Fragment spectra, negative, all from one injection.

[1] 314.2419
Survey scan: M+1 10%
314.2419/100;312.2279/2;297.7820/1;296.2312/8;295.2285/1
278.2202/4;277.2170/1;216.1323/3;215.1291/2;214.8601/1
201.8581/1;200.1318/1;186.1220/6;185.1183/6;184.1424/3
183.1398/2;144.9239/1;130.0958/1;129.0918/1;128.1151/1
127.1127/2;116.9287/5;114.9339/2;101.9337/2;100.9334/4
Ion formula C18H33O4-; adduct and structure open. The selected precursor is its M+1 isotope peak. RT = 5.2 min CE 30.

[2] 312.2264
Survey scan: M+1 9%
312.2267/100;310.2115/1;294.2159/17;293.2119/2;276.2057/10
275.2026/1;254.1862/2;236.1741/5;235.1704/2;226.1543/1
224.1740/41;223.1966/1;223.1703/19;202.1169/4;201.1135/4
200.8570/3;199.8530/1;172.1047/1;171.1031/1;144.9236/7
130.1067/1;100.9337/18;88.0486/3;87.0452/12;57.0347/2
Ion formula C18H31O4-; adduct and structure open. The selected precursor is its M+1 isotope peak. RT = 5.1 min CE 30.

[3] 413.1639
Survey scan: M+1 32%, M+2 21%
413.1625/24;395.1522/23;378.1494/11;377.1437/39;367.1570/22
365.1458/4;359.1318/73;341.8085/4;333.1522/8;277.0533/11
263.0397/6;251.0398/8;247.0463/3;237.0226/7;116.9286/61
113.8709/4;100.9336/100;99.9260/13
Neutral losses: H2O to 395.1522, 2 H2O to 377.1437, 3 H2O to 359.1318. RT = 5.0 min CE 30.

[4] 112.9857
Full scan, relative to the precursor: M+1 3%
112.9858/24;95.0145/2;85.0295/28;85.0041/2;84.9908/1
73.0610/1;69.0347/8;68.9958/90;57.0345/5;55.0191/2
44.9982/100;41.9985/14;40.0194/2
Ion formula C2F3O2-; adduct and structure open. RT = 4.9 min CE 30.

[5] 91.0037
54.8706/3;49.5635/3;46.0847/3;44.9982/100 CHO2-;43.7687/3
42.5775/3
Ion formula C2H3O4-; adduct and structure open. This scan alone may not settle the call. RT = 5.0 min CE 30.

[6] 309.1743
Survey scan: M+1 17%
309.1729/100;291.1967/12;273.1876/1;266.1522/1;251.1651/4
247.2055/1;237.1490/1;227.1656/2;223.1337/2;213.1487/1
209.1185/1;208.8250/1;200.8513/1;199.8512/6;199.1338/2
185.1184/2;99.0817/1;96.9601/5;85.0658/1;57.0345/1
Ion formula probably C14H29O5S-. This spectrum alone may not be enough to confirm it. RT = 4.9 min CE 30.

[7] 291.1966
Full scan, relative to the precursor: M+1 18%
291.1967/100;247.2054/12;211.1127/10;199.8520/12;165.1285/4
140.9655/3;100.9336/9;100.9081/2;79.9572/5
Likely formula C18H28O3 ([M-H]-, ion C18H27O3-). RT = 5.2 min CE 30.

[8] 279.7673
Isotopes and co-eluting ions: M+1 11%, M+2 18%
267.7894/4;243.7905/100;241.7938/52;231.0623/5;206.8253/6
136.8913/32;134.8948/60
Reads as inorganic or metal-containing ion. RT = 5.1 min CE 30.

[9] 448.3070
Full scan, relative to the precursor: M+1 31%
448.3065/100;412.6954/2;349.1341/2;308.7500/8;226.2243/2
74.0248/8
[M-H]- of C26H43NO5; a weak lead is glycodeoxycholic acid, CC(CCC(=O)NCC(=O)O)C1CCC2C3CCC4CC(O)CCC4(C)C3CC(O)C12C or something close to it. RT = 5.0 min CE 30.

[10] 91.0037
73.2670/4;50.7130/4;44.9982/100 CHO2-
Ion formula C2H3O4-; adduct and structure open. This scan alone may not settle the call. RT = 5.2 min CE 30.

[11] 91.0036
87.2330/2;82.3322/2;73.1187/3;71.4618/3;46.2174/3
44.9982/100 CHO2-;43.3163/3;42.2375/2;41.4369/2
Ion formula C2H3O4-; adduct and structure open. This scan alone may not settle the call. RT = 5.1 min CE 30.

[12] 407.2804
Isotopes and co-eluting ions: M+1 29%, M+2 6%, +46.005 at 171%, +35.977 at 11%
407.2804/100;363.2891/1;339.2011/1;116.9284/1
Ion formula probably C24H39O5-. RT = 4.9 min CE 30.

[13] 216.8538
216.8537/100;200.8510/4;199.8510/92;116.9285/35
Reads as inorganic or metal-containing ion. RT = 5.1 min CE 30.

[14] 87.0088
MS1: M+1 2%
87.0088/100 precursor;62.5252/1;43.0189/3 C2H3O-;42.4495/1;41.3850/1
41.0033/2 C2HO-
Ion formula C3H3O3-; adduct and structure open. RT = 5.2 min CE 30.

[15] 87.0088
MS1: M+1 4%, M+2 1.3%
87.0088/100 precursor;70.4452/1;43.0190/4 C2H3O-;41.8865/1;41.0032/2 C2HO-
Ion formula C3H3O3-; adduct and structure open. RT = 5.0 min CE 30.

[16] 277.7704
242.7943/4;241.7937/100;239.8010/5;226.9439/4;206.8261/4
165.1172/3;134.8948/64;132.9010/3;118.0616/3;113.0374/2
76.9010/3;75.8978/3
Reads as inorganic or metal-containing ion. RT = 5.0 min CE 30.

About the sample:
Organism: Lacticaseibacillus casei
Instrument: Thermo Orbitrap Exploris 120
Preparation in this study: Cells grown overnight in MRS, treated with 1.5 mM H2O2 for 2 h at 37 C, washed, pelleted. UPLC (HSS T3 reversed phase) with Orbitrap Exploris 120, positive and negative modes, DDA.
Method: negative ion mode, reversed phase
Medium: MRS
Treatment: hydrogen peroxide oxidative stress
Genotype: wild type
Time: 2 hours
Dose: 1.5 mM
Material: bacterial cells
Dataset: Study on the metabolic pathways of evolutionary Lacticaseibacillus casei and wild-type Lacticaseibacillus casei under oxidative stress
